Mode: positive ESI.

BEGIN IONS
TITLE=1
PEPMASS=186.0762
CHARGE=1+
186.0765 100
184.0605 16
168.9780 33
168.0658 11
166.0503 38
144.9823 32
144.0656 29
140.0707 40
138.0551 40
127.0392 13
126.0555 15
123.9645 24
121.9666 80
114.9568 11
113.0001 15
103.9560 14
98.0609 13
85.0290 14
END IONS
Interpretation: Losses from the precursor: H2O to 168.0658, C2H2O to 144.0656, CH2O2 to 140.0707, C2H4O2 to 126.0555. Main product ions: 144.0656 C6H10NO3+, 140.0707 C7H10NO2+, 138.0551 C7H8NO2+. The ion is C8H12NO4+. Retention time: 4.8 min.

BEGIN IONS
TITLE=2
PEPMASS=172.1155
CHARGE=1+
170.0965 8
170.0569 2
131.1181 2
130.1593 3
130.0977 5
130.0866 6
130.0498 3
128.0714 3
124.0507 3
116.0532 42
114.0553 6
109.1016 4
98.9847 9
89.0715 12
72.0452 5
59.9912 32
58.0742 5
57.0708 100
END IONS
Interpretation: Losses from the precursor: C4H8 to 116.0532. Tentative composition C9H18NS+. This spectrum alone may not be enough to confirm it. Confidence 0.82. Retention time: 4.8 min.
Chance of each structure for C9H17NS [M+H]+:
- CC(C)CCCCCN=C=S (in silico): 0.11
- 1-isothiocyanato-2,4,4-trimethylpentane, CC(CN=C=S)CC(C)(C)C: 0.07
- 2-isothiocyanato-2,4,4-trimethylpentane, CC(C)(C)CC(C)(C)N=C=S: 0.05
- not listed: 0.77

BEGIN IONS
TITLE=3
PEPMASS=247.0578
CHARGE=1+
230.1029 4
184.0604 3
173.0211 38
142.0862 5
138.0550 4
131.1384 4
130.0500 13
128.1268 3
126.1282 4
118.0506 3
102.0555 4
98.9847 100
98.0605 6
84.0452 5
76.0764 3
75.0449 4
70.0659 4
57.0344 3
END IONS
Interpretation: Low-mass fragments fit 142.0862 C7H12NO2+, 130.0500 C5H8NO3+, 98.0605 C5H8NO+. Candidate ion formulas, none certain: C6H16O8P+ (score 0.37, explains 31%). Retention time: 4.8 min.

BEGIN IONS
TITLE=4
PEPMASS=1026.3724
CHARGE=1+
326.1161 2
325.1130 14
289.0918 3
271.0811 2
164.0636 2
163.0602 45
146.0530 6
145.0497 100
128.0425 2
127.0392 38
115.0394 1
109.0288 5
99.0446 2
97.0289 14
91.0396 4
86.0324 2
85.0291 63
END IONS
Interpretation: Low-mass fragments fit 145.0497 C6H9O4+, 127.0392 C6H7O3+, 97.0289 C5H5O2+, 85.0291 C4H5O2+. Retention time: 4.8 min.

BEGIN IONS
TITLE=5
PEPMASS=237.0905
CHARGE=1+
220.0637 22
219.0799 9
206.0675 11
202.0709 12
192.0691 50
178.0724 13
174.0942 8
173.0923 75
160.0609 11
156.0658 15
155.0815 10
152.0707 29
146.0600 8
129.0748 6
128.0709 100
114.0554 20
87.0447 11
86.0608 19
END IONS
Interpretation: Losses from the precursor: NH3 to 220.0637, CH3NO to 192.0691. Fragment formulas: 173.0923 C7H13N2O3+, 128.0709 C6H10NO2+. Tentative composition C8H17N2O4S+. Confidence 0.60. Retention time: 4.8 min.

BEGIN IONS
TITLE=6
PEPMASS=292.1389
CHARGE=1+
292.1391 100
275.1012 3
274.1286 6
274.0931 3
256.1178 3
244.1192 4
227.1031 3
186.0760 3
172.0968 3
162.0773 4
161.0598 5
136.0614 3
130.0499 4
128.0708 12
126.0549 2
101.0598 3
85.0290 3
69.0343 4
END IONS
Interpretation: Losses from the precursor: H2O to 274.1286, 2 H2O to 256.1178. Main product ions: 274.1286 C12H20NO6+, 244.1192 C11H18NO5+, 161.0598 C10H9O2+, 130.0499 C5H8NO3+, 128.0708 C6H10NO2+, 69.0343 C4H5O+. Tentative composition C12H22NO7+. Confidence 0.63. Retention time: 4.8 min.

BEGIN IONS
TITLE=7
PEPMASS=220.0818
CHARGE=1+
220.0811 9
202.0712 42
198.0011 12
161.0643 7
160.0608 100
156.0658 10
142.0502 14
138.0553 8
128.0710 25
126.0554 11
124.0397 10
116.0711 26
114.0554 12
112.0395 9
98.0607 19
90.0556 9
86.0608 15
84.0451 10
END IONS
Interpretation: Losses from the precursor: H2O to 202.0712, C2H4O2 to 160.0608, CH2O2 + H2O to 156.0658. Fragments: 202.0712 C8H12NO5+, 160.0608 C6H10NO4+, 116.0711 C5H10NO2+. C8H14NO6+; most likely C8H13NO6 as [M+H]+. No structure assigned. Confidence 0.78. Retention time: 4.9 min.
Chance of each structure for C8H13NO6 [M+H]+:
- CC(=O)NC1C(=O)OC(CO)C(O)C1O: 0.18
- not listed: 0.82

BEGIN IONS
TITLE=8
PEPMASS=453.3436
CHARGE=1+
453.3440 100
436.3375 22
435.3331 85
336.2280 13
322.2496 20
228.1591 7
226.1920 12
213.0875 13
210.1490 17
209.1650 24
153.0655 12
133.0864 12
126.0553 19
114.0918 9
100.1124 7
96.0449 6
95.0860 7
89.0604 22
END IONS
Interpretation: Peaks explained: 435.3331 C24H43N4O3+, 209.1650 C12H21N2O+. C24H45N4O4+; most likely C24H44N4O4 as [M+H]+. No structure assigned. Confidence 0.80. Retention time: 4.9 min.
Chance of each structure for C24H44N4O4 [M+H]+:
- O=C1CCCCCNC(=O)CCCCCNC(=O)CCCCCNC(=O)CCCCCN1: 0.38
- O=C1CCCCC(=O)NCCCCCCNC(=O)CCCCC(=O)NCCCCCCN1: 0.30
- not listed: 0.32

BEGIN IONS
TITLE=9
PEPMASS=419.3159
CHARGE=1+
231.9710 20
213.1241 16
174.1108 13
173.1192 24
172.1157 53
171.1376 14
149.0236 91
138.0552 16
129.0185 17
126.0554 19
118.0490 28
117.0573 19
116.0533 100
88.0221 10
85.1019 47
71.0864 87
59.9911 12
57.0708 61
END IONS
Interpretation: Main product ions: 149.0236 C8H5O3+, 85.1019 C6H13+, 71.0864 C5H11+, 57.0708 C4H9+. C26H43O4+; most likely C26H42O4 as [M+H]+. No structure assigned. Retention time: 4.9 min.

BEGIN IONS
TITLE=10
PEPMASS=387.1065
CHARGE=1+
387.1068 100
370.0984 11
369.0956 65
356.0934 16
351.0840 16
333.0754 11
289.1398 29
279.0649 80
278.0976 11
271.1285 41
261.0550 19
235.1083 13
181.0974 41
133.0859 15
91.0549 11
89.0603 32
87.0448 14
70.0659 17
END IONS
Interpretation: Losses from the precursor: 3 H2O to 333.0754. Low-mass fragments fit 133.0859 C6H13O3+, 91.0549 C7H7+, 89.0603 C4H9O2+. Often a marker: 133.0859 (polyethylene glycol unit), 89.0603 (polyethylene glycol unit); isomers are possible. Retention time: 4.9 min.

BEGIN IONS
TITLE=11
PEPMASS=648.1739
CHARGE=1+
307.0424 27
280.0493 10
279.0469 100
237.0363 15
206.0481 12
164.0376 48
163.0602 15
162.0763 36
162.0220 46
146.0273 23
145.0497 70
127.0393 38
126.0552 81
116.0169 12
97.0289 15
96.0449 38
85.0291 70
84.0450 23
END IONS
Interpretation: Low-mass fragments fit 145.0497 C6H9O4+, 127.0393 C6H7O3+, 126.0552 C6H8NO2+, 96.0449 C5H6NO+, 85.0291 C4H5O2+. Retention time: 4.9 min.

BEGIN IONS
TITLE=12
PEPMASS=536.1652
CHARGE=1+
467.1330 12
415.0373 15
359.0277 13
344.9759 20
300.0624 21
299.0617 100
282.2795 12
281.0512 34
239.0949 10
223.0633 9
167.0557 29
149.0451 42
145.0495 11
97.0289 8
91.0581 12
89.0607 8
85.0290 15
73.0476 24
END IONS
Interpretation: Low-mass fragments fit 149.0451 C5H9O5+, 97.0289 C5H5O2+, 85.0290 C4H5O2+. Retention time: 4.9 min.

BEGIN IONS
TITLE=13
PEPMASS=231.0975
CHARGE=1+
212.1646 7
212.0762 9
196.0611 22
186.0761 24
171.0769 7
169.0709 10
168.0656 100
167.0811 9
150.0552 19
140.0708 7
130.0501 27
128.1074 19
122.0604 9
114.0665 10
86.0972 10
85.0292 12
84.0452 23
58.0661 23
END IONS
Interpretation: Losses from the precursor: H2O + NH3 to 196.0611, CH3NO to 186.0761. Main product ions: 196.0611 C9H10NO4+, 186.0761 C8H12NO4+, 168.0656 C8H10NO3+, 130.0501 C5H8NO3+, 84.0452 C4H6NO+, 58.0661 C3H8N+. C9H15N2O5+; most likely C9H14N2O5 as [M+H]+. No structure assigned. Confidence 0.84. Retention time: 5.0 min.

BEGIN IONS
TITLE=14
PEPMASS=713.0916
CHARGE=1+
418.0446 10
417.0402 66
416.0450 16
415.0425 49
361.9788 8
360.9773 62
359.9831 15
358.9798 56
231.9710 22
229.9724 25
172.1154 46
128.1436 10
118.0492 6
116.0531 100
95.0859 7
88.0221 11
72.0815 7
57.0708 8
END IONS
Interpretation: Low-mass fragments fit 128.1436 C8H18N+, 95.0859 C7H11+. Retention time: 5.0 min.

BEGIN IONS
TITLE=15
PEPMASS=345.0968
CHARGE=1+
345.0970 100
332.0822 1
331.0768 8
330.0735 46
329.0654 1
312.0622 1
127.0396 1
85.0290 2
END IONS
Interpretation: [M+H]+ of C18H16O7; probably Eupatilin, COc1ccc(-c2cc(=O)c3c(O)c(OC)c(O)cc3o2)cc1OC or a near isomer. Confidence 0.77. Retention time: 5.0 min.
Chance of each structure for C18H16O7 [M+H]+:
- Eupatilin, COc1ccc(-c2cc(=O)c3c(O)c(OC)c(O)cc3o2)cc1OC: 0.25
- Cirsilineol, COc1cc(-c2cc(=O)c3c(O)c(OC)c(OC)cc3o2)ccc1O: 0.04
- not listed: 0.71

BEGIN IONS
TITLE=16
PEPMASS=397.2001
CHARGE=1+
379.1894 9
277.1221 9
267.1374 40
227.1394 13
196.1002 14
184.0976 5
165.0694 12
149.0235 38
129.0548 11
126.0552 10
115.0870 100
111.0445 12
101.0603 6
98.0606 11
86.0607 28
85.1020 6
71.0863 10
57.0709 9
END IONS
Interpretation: Low-mass fragments fit 129.0548 C6H9O3+, 115.0870 C5H11N2O+, 111.0445 C6H7O2+, 98.0606 C5H8NO+, 86.0607 C4H8NO+. Candidate ion formulas, none certain: C16H33N2O7S+ (score 0.17, explains 79%). Retention time: 5.0 min.

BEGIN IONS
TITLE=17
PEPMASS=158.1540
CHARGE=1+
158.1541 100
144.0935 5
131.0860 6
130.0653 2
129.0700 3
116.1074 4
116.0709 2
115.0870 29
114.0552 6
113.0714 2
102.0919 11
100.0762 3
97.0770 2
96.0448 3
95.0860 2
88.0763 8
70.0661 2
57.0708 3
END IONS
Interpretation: Losses from the precursor: C3H6 to 116.1074, C4H8 to 102.0919. Main product ions: 116.1074 C6H14NO+, 102.0919 C5H12NO+, 88.0763 C4H10NO+, 57.0708 C4H9+. C9H20NO+; most likely C9H19NO as [M+H]+. No structure assigned. Retention time: 5.0 min.

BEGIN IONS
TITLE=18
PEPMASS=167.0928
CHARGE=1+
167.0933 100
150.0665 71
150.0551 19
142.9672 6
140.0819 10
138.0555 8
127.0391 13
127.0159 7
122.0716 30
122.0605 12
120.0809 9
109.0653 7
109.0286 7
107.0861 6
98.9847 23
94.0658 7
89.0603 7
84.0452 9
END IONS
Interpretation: Losses from the precursor: NH3 to 150.0665, HCN to 140.0819, CH3NO to 122.0716. Peaks explained: 150.0665 C7H8N3O+, 122.0716 C6H8N3+. C7H11N4O+; most likely C7H10N4O as [M+H]+. No structure assigned. Confidence 0.75. Retention time: 5.1 min.

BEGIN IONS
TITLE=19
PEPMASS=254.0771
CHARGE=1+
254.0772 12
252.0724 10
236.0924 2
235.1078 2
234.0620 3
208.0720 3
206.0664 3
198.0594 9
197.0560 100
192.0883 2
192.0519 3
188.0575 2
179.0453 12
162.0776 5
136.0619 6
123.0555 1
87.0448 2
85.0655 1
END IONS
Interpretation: Losses from the precursor: C2H5NO2 to 179.0453. Candidate ion formulas, none certain: C10H12N3O5+ (score 0.75, explains 41%). The first would be C10H11N3O5 as [M+H]+. Under C10H12N3O5+: peaks explained: 197.0560 C8H9N2O4+, 179.0453 C8H7N2O3+. Retention time: 5.1 min.

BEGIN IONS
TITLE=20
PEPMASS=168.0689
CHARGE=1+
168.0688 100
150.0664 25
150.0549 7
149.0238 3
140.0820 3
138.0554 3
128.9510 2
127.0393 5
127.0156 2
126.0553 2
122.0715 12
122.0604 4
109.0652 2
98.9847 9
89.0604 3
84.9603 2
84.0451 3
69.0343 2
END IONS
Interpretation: Low-mass fragments fit 89.0604 C4H9O2+. Retention time: 5.1 min.

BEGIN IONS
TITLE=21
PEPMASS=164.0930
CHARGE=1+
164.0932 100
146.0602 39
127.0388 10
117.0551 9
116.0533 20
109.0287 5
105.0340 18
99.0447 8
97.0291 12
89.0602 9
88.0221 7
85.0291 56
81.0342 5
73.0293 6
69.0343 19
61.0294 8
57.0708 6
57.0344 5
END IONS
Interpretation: Tentative composition C7H10N5+. This spectrum alone may not be enough to confirm it. Retention time: 5.2 min.

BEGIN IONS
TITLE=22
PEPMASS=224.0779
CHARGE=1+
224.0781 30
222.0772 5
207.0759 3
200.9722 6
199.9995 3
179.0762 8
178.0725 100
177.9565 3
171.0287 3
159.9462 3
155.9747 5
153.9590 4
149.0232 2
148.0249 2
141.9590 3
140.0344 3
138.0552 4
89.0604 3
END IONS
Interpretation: Losses from the precursor: CH2O2 to 178.0725. Tentative composition C8H10N5O3+. This spectrum alone may not be enough to confirm it. Confidence 0.83. Retention time: 5.2 min.
Chance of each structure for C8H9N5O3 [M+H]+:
- 2-[(6-oxo-1,7-dihydropurin-2-yl)amino]propanoic acid, CC(Nc1nc2nc[nH]c2c(=O)[nH]1)C(=O)O: 0.35
- 2-[(1-hydroxy-2-oxopropyl)amino]-1,7-dihydropurin-6-one, CC(=O)C(O)Nc1nc2nc[nH]c2c(=O)[nH]1: 0.03
- not listed: 0.62

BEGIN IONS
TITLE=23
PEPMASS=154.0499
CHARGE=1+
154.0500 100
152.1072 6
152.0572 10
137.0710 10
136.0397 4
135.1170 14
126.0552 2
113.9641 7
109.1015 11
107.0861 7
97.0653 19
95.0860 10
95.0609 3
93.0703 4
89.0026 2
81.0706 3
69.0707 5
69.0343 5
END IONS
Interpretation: Losses from the precursor: H2O to 136.0397, CO to 126.0552. Fragments: 136.0397 C7H6NO2+, 126.0552 C6H8NO2+, 69.0343 C4H5O+. C7H8NO3+; most likely C7H7NO3 as [M+H]+. No structure assigned. Retention time: 5.3 min.

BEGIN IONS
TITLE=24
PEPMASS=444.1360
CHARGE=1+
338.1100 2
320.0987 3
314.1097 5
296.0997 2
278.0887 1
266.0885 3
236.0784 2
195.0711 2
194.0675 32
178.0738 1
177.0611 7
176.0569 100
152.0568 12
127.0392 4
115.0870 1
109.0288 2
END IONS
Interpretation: No confident match or formula. Retention time: 5.3 min.

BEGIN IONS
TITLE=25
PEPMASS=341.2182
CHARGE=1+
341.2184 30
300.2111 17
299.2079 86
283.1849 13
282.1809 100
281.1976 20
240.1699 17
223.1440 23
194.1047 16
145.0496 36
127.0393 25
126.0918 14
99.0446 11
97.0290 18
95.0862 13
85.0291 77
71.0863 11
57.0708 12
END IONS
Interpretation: Losses from the precursor: C2H2O to 299.2079, C2H4O2 to 281.1976. Low-mass fragments fit 127.0393 C6H7O3+, 126.0918 C7H12NO+, 97.0290 C5H5O2+, 95.0862 C7H11+, 85.0291 C4H5O2+. Retention time: 5.3 min.

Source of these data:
Source: Streptomyces nojiriensis
Mass spectrometer: Q Exactive HF
Preparation in this study: Culture extract analysed by LC-MS/MS on a Q Exactive HF; HPLC with UV detection at 310 and 420 nm; molecular networking on GNPS.
Study design: Culture extracts of Streptomyces nojiriensis JCM 3382 were profiled by LC-MS/MS and GNPS molecular networking to detect secondary metabolites such as nojirimycin, tambromycins, setomimycin and linearmycins. The three runs are replicate extracts of one strain with no comparison groups.
Genotype: wild type
Genome: CP071139
Strain: JCM 3382
Material: culture extract
Title: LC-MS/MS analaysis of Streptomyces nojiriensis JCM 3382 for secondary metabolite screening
